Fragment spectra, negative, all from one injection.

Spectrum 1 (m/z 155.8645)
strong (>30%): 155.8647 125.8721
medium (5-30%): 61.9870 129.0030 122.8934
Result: Likely inorganic or metal-containing ion. It comes off at 0.4 min. Energy setting: 40.

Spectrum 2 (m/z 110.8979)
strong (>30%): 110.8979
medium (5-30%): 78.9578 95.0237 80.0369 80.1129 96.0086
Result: Likely inorganic or metal-containing ion. A better scan would help confirm this. It comes off at 0.5 min. Energy setting: 40.

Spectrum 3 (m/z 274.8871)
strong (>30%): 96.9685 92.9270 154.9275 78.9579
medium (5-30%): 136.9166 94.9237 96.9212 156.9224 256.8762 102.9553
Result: Likely inorganic or metal-containing ion. It comes off at 0.5 min. Energy setting: 40.

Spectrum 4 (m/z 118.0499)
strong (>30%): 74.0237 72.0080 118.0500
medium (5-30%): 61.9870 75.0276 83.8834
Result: Neutral losses: C2H6O to 72.0080, C4H8 to 61.9870. It comes off at 0.5 min. Energy setting: 40.

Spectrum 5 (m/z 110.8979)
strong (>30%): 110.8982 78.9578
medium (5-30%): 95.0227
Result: Likely inorganic or metal-containing ion. A better scan would help confirm this. It comes off at 0.5 min. Energy setting: 40.

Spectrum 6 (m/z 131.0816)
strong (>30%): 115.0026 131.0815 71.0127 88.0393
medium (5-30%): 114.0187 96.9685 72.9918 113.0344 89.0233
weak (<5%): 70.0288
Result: Likely formula C5H12N2O2 ([M-H]-, ion C5H11N2O2-). It comes off at 0.5 min. Energy setting: 40.

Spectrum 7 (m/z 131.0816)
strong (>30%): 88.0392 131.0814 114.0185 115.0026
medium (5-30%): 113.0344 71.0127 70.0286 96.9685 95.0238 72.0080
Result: No annotation. The spectrum may be mixed. It comes off at 0.5 min. Energy setting: 40.

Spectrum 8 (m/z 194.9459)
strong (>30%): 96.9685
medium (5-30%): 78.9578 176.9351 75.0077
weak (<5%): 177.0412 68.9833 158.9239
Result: Likely inorganic or metal-containing ion. It comes off at 0.5 min. Energy setting: 40.

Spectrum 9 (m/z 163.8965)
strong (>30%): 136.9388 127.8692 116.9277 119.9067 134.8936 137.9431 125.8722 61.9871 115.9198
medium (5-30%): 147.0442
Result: Likely inorganic or metal-containing ion. It comes off at 0.4 min. Energy setting: 40.

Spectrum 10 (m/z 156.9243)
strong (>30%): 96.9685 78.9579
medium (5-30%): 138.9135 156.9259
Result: Likely inorganic or metal-containing ion. It comes off at 0.5 min. Energy setting: 40.

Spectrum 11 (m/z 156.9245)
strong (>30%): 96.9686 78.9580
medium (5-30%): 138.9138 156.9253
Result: Likely inorganic or metal-containing ion. It comes off at 0.4 min. Energy setting: 40.

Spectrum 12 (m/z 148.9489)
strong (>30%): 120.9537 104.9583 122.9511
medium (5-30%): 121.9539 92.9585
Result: Likely inorganic or metal-containing ion. It comes off at 0.4 min. Energy setting: 40.

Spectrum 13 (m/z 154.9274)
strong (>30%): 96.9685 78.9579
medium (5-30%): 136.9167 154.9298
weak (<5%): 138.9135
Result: Likely inorganic or metal-containing ion. It comes off at 0.4 min. Energy setting: 40.

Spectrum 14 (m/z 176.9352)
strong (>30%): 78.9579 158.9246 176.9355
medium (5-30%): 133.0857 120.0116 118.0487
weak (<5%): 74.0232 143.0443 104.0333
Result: Neutral losses: H2O to 158.9246, H3PO4 to 78.9579. It comes off at 0.5 min. Energy setting: 40.

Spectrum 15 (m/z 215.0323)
strong (>30%): 96.9685 [H2O4P-] 78.9579 [O3P-]
medium (5-30%): 94.9240 198.9171
weak (<5%): 96.9215
Result: Tentatively 2-C-Methylerythritol 4-phosphate, CC(O)(CO)C(O)COP(=O)(O)O (C5H13O7P, [M-H]-). Likely class: Organic phosphoric acids and derivatives. It comes off at 0.5 min. Energy setting: 40.
Structure candidates for C5H13O7P [M-H]-, most likely first: 56% 2-C-Methylerythritol 4-phosphate, CC(O)(CO)C(O)COP(=O)(O)O; 3% [(3S,4R)-3,4,5-trihydroxypentyl] dihydrogen phosphate, O=P(O)(O)OCCC(O)C(O)CO (in silico); 41% not listed

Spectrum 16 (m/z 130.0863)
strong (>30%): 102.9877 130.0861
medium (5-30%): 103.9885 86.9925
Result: Ion formula probably C6H12NO2-. Some main peaks are unassigned, so the spectrum may be mixed. It comes off at 0.4 min. Energy setting: 40.

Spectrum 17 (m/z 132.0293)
strong (>30%): 88.0393 [C3H6NO2- loss of CO2] 132.0292 [C4H6NO4- precursor] 115.0027 [C4H3O4- loss of NH3]
medium (5-30%): 71.0127 [C3H3O2- loss of CH3NO2] 96.9685 114.0188 [C4H4NO3- loss of H2O]
weak (<5%): 89.0431 78.9579
Result: Tentatively Aspartic acid, NC(CC(=O)O)C(=O)O or a related isomer (C4H7NO4, [M-H]-). It comes off at 0.5 min. Energy setting: 40.
Structure candidates for C4H7NO4 [M-H]-, most likely first: 46% Aspartic acid, NC(CC(=O)O)C(=O)O; 9% 4-amino-2-hydroxy-4-oxobutanoic acid, NC(=O)CC(O)C(=O)O; 45% not listed

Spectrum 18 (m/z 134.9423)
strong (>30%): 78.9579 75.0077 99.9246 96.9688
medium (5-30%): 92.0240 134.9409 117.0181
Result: Likely inorganic or metal-containing ion. The spectrum may be mixed. It comes off at 0.5 min. Energy setting: 40.

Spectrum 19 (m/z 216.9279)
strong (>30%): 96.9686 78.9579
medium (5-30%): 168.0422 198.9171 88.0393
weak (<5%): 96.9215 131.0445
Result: Neutral losses: H2O to 198.9171. It comes off at 0.5 min. Energy setting: 40.

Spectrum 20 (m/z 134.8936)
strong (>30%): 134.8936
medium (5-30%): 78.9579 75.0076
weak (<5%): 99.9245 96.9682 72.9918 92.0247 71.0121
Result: Likely inorganic or metal-containing ion. It comes off at 0.5 min. Energy setting: 40.

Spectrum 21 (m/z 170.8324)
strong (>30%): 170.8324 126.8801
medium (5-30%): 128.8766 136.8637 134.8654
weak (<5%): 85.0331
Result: Likely inorganic or metal-containing ion. It comes off at 0.4 min. Energy setting: 40.

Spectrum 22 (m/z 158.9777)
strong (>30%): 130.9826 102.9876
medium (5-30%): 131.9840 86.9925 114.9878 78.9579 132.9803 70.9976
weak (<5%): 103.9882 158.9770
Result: Neutral losses: CO to 130.9826, CO2 to 114.9878. It comes off at 0.4 min. Energy setting: 40.

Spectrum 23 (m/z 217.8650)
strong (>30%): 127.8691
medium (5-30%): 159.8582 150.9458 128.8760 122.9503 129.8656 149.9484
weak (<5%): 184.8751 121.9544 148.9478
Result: Likely inorganic or metal-containing ion. It comes off at 0.4 min. Energy setting: 40.

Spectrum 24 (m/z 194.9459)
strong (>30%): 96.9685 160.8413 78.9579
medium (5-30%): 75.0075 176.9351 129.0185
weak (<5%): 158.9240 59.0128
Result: Reads as salt cluster ion (C2H5O6PK-). It comes off at 0.5 min. Energy setting: 40.

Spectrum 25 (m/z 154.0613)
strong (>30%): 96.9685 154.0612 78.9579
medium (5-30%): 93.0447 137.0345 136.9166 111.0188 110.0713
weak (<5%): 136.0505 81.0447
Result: Composition C6H8N3O2-; not identified further. Some main peaks are unassigned, so the spectrum may be mixed. It comes off at 0.5 min. Energy setting: 40.

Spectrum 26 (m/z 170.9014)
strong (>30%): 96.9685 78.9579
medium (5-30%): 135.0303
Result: Likely inorganic or metal-containing ion. It comes off at 0.5 min. Energy setting: 40.

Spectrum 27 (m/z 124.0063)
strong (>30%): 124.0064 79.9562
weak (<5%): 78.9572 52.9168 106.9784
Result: Likely inorganic or metal-containing ion. It comes off at 0.5 min. Energy setting: 40.

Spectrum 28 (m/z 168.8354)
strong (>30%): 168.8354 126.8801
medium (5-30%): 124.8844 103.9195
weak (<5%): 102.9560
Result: Likely inorganic or metal-containing ion. A better scan would help confirm this. It comes off at 0.4 min. Energy setting: 40.

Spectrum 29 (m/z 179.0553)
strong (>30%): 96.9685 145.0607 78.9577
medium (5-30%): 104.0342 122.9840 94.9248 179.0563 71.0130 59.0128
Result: Ion formula probably C6H11O6-. A better scan would help confirm this. Some main peaks are unassigned, so the spectrum may be mixed. It comes off at 0.5 min. Energy setting: 40.

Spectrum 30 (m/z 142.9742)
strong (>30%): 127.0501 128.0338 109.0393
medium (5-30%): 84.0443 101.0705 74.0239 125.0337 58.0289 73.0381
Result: Unassigned. It comes off at 0.5 min. Energy setting: 40.

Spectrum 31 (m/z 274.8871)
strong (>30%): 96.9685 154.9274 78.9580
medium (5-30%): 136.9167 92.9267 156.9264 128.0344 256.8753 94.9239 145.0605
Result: Likely inorganic or metal-containing ion. The spectrum may be mixed. It comes off at 0.5 min. Energy setting: 40.

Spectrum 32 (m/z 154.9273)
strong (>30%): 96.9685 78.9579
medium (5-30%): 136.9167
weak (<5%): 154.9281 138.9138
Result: Likely inorganic or metal-containing ion. It comes off at 0.5 min. Energy setting: 40.

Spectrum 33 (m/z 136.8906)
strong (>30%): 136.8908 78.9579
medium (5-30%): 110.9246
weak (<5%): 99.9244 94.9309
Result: Likely inorganic or metal-containing ion. It comes off at 0.5 min. Energy setting: 40.

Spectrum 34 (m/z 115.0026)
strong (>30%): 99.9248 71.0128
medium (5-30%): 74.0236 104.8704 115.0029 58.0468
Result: Likely formula C4H4O4 ([M-H]-, ion C4H3O4-). Some main peaks are unassigned, so the spectrum may be mixed. It comes off at 0.5 min. Energy setting: 40.

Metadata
Source: Homo sapiens
Mass spectrometer: Thermo Q Exactive HF-X Orbitrap
Study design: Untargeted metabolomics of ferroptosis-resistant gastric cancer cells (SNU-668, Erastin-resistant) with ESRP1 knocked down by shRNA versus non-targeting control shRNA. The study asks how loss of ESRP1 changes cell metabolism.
Sample: material: gastric cancer cells; method: negative ion mode; genotype: non-targeting control shRNA; strain: SNU-668 Erastin-resistant; treatment: Control
Data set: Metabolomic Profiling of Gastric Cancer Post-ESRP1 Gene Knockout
